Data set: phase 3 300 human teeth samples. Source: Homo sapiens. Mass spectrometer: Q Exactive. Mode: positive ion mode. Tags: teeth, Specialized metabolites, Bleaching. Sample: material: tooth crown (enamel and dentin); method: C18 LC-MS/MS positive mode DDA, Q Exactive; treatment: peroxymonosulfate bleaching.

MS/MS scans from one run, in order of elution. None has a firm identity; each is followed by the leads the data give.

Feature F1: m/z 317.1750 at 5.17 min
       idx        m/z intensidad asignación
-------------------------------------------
         1    95.0855          3
         2    97.0649          2
         3    99.0441          2
         4   109.1014          2
         5   115.0755          2
         6   123.0810          4
         7   205.0860          3
         8   247.1334         19 C15H19O3+ loss of C4H6O
         9   248.1366          5
        10   259.0966          5 C15H15O4+ loss of C4H10
        11   259.1328          2
        12   275.1281        100 C16H19O4+ loss of C3H6
        13   276.1317         35
        14   277.1330          3
        15   301.1449          2
        16   317.1751         27 precursor
-> C19H25O4+; most likely C19H24O4 as [M+H]+. No structure assigned.

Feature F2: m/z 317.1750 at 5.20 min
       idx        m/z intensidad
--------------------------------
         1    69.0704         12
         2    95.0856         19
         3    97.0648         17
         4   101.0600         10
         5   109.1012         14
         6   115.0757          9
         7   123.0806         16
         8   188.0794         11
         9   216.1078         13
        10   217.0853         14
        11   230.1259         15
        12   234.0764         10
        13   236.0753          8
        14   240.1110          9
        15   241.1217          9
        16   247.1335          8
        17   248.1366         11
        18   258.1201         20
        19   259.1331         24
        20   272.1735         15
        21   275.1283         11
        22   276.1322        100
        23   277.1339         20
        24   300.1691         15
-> The ion is C19H25O4+. This scan alone may not settle the call. Some main peaks are unassigned, so the spectrum may be mixed.

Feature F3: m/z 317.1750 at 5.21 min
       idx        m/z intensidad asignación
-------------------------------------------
         1    59.0497          7   C3H7O+
         2    69.0703         16    C5H9+
         3    71.0497          6   C4H7O+
         4    83.0858          6   C6H11+
         5    95.0856         23   C7H11+
         6    97.0650         35   C6H9O+
         7    97.1015          7   C7H13+
         8    99.0441         19  C5H7O2+
         9   101.0600         21  C5H9O2+
        10   107.9666          6
        11   109.1015         22   C8H13+
        12   113.0600         12  C6H9O2+
        13   115.0756         13 C6H11O2+
        14   123.0809         20
        15   125.0601          6  C7H9O2+
        16   165.0920          8 C10H13O2+
        17   189.0923          6 C12H13O2+
        18   206.0905          6
        19   212.1161         13
        20   215.0707          8 C13H11O3+
        21   216.0747          9
        22   216.1104          8
        23   217.0863         14 C13H13O3+
        24   229.1197         10
        25   230.1263         13
        26   240.1118         11
        27   248.1367         12
        28   258.1221         25
        29   259.0969          6 C15H15O4+ loss of C4H10
        30   259.1331         12 C16H19O3+ loss of C3H6O
        31   272.1725         10
        32   275.1278         14 C16H19O4+ loss of C3H6
        33   276.1315        100
        34   277.1347         21
        35   300.1692         12
        36   301.1450         13 C18H21O4+ loss of CH4
-> C19H25O4+; most likely C19H24O4 as [M+H]+. No structure assigned. This scan alone may not settle the call.
